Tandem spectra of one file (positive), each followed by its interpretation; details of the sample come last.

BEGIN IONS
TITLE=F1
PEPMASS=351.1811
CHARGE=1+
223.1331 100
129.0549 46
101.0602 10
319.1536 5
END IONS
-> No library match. Tentative formulas, best first: C19H27O6+ 0.78. The first would be C19H26O6 as [M+H]+. Fragments with one fitting formula: 129.0549 C6H9O3+, 101.0602 C5H9O2+. RT = 6.1 min

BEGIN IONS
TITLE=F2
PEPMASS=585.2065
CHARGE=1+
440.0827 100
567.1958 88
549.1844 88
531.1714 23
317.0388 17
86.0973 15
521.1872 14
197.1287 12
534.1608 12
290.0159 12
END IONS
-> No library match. Tentative formulas, best first: C27H34N2NaO11+ 0.79. The first would be C27H34N2O11 as [M+Na]+. Assuming C27H34N2NaO11+: assigned ions: 567.1958 C27H32N2NaO10+, 197.1287 C10H17N2O2+, 86.0973 C5H12N+. Losses from the precursor: H2O to 567.1958, 2 H2O to 549.1844. RT = 5.5 min

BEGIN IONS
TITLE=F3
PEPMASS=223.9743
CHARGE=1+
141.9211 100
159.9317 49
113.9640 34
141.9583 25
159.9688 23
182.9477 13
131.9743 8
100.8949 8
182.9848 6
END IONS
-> Likely inorganic or metal-containing ion. Confidence 0.80. RT = 7.7 min

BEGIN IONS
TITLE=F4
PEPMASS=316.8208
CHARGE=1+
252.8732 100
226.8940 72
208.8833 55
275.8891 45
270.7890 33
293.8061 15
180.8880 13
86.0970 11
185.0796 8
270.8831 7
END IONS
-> Likely inorganic or metal-containing ion. Confidence 0.80. RT = 6.1 min

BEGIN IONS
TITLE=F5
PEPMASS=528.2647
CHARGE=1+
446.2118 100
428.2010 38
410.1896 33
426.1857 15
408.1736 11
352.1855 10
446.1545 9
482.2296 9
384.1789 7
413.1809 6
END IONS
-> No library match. Formula: undetermined. RT = 6.4 min

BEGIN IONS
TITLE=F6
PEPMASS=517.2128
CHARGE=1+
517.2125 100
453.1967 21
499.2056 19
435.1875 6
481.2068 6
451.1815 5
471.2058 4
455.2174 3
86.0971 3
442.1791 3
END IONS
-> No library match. Formula: undetermined. Losses from the precursor: CH2O2 + H2O to 453.1967. Fragments with one fitting formula: 86.0971 C5H12N+. RT = 5.3 min

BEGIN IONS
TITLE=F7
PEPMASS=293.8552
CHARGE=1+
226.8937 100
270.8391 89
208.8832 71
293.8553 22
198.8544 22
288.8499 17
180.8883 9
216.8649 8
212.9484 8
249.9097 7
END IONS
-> Likely inorganic or metal-containing ion. Confidence 0.80. RT = 6.2 min

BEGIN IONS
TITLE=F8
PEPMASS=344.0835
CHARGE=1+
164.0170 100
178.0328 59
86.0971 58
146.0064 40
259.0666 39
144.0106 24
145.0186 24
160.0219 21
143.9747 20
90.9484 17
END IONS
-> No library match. Tentative formulas, best first: C14H19ClN3O3S+ 0.32. Fragments with one fitting formula: 86.0971 C5H12N+. Commonly read as 86.0971 (leucine or isoleucine immonium), though other structures fit. RT = 5.3 min

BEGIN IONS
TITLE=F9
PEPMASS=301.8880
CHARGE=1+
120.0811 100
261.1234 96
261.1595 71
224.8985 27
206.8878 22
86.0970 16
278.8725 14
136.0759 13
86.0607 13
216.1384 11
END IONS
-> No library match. Formula: undetermined. Fragments with one fitting formula: 86.0970 C5H12N+, 86.0607 C4H8NO+. Commonly read as 86.0970 (leucine or isoleucine immonium), though other structures fit. RT = 6.3 min

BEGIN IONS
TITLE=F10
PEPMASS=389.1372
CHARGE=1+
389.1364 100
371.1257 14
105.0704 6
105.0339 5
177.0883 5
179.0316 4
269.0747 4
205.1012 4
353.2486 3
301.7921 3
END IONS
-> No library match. Formula: undetermined. Losses from the precursor: H2O to 371.1257. Fragments with one fitting formula: 105.0704 C8H9+. RT = 6.3 min

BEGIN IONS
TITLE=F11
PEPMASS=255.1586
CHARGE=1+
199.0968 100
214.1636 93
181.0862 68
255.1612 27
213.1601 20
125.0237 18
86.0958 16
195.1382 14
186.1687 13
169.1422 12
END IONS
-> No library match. Formula: undetermined. Losses from the precursor: C4H8 to 199.0968, C2H4O2 to 195.1382. Fragments with one fitting formula: 125.0237 C6H5O3+. RT = 6.0 min

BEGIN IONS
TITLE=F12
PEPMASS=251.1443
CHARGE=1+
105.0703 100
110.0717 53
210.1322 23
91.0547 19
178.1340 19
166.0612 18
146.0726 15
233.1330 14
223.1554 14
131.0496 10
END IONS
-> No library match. Formula: undetermined. Losses from the precursor: H2O to 233.1330. Fragments with one fitting formula: 105.0703 C8H9+, 91.0547 C7H7+. Commonly read as 91.0547 (benzyl or tropylium), though other structures fit. RT = 6.6 min

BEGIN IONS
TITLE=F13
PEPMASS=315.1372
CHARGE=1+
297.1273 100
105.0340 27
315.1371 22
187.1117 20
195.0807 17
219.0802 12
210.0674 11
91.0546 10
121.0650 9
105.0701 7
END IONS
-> Ion C22H19O2+, likely [M+H]+ of C22H18O2; structure open. Confidence 0.76. RT = 6.5 min

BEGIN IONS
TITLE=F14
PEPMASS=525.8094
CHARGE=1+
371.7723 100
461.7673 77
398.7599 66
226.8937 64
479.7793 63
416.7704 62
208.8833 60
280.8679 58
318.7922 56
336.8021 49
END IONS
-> Likely inorganic or metal-containing ion. Confidence 0.80. RT = 8.0 min

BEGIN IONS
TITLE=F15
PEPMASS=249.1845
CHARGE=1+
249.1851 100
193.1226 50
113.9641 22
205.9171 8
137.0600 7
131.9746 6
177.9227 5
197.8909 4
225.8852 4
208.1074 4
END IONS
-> Fragments: 193.1226 C12H17O2+, 137.0600 C8H9O2+. Ion formula probably C16H25O2+. Confidence 0.63. RT = 6.6 min

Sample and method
Sample origin: Alteromonas
Acquired on: Q Exactive
Sample: extract: PPL SPE, not acidified; genotype: wild type; method: native ESI with post-column iron addition; medium: iron-supplemented medium
Project: Altermonas Iron Limiting Media Metabolomic Profling
Accession: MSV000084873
